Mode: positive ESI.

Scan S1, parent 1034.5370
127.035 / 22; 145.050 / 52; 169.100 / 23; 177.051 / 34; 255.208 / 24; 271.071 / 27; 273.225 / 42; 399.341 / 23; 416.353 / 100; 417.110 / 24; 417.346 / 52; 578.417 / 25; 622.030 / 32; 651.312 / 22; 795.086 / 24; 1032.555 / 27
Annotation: Best ion formula, uncertain: C50H82NO21+. The selected precursor is its M+2 isotope peak. Observed at 2.4 min.

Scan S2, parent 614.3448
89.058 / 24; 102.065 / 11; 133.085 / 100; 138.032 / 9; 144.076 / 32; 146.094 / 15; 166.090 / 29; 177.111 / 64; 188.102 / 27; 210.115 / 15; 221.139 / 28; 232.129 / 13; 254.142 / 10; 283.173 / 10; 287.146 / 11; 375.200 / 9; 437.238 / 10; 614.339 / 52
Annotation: Best ion formula, uncertain: C33H53KNO7+. Another ion of the same compound would help confirm this. Observed at 2.7 min.
Assigned peaks: 210.115: C11H16NO3+; 283.173: C12H27O7+; 614.339: precursor

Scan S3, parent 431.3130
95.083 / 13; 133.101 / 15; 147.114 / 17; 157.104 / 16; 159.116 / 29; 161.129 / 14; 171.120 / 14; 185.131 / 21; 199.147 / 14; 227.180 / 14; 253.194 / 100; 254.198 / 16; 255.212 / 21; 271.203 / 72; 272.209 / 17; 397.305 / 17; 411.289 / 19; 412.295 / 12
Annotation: Best ion formula, uncertain: C27H43O4+. Observed at 6.2 min.
Assigned peaks: 133.101: C10H13+; 159.116: C12H15+; 185.131: C14H17+; 199.147: C15H19+; 227.180: C17H23+; 253.194: C19H25+; 255.212: C19H27+; 271.203: C19H27O+

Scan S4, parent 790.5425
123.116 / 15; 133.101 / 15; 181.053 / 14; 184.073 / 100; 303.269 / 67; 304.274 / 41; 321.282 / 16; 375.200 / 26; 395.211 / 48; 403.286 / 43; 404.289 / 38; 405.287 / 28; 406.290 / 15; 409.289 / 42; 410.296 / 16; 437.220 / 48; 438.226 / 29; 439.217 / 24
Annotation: Best ion formula, uncertain: C45H77NO8P+. Observed at 9.3 min.
Assigned peaks: 123.116: C9H15+; 133.101: C10H13+; 184.073: C5H15NO4P+; 303.269: C21H35O+; 321.282: C21H37O2+; 403.286: C25H39O4+; 404.289: C21H43NO4P+; 438.226: C19H37NO8P+

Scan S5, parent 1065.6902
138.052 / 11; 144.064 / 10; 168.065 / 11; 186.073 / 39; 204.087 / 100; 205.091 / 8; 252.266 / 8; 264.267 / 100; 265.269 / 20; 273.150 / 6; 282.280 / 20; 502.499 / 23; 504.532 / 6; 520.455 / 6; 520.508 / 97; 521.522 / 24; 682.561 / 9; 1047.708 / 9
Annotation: Tentatively CCCCCCCCCCCCCC=CC(O)C(COC1OC(CO)C(OC2OC(CO)C(O)C(OC3OC(CO)C(O)C(O)C3NC(C)=O)C2O)C(O)C1O)NC(=O)CCCCCCCCCCCCCCC or a related isomer (C54H100N2O18, [M+H]+). Likely class: Sphingolipids. Observed at 12.0 min.
Candidates for C54H100N2O18 [M+H]+, with the chance of each: 0.09 CCCCCCCCCCCCCC=CC(O)C(COC1OC(CO)C(OC2OC(CO)C(O)C(OC3OC(CO)C(O)C(O)C3NC(C)=O)C2O)C(O)C1O)NC(=O)CCCCCCCCCCCCCCC; 0.09 GA2 d18:1/16:0, CCCCCCCCCCCCCC=CC(O)C(COC1OC(CO)C(OC2OC(CO)C(OC3OC(CO)C(O)C(O)C3NC(C)=O)C(O)C2O)C(O)C1O)NC(=O)CCCCCCCCCCCCCCC; 0.82 something else
Assigned peaks: 144.064: C6H10NO3+; 168.065: C8H10NO3+; 204.087: C8H14NO5+; 252.266: C17H34N+; 264.267: C18H34N+; 273.150: C17H21O3+; 282.280: C18H36NO+; 502.499: C34H64NO+; 682.561: C40H76NO7+

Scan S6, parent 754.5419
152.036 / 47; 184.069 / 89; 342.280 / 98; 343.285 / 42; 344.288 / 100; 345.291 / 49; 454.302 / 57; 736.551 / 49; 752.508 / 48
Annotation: Best ion formula, uncertain: C42H77NO8P+. Observed at 12.0 min.
Assigned peaks: 342.280: C23H36NO+

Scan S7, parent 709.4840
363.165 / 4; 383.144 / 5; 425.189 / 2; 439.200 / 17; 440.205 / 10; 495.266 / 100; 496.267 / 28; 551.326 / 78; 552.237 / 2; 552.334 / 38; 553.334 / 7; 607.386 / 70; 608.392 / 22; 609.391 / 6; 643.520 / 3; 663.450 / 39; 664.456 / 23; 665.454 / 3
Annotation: Best ion formula, uncertain: C42H70KO6+. Another ion of the same compound would help confirm this. Some main peaks are unassigned, so the spectrum may be mixed. Observed at 16.0 min.

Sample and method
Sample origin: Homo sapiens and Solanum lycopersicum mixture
Mass spectrometer: maXis
Preparation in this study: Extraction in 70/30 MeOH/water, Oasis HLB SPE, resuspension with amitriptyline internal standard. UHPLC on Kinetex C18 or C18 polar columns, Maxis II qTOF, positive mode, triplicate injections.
Sample: extract: 70/30 methanol/water, SPE Oasis HLB; material: mixture of human serum (NIST SRM 1950), human fecal extracts and tomato seedling extract; serum percent: 50
Dataset: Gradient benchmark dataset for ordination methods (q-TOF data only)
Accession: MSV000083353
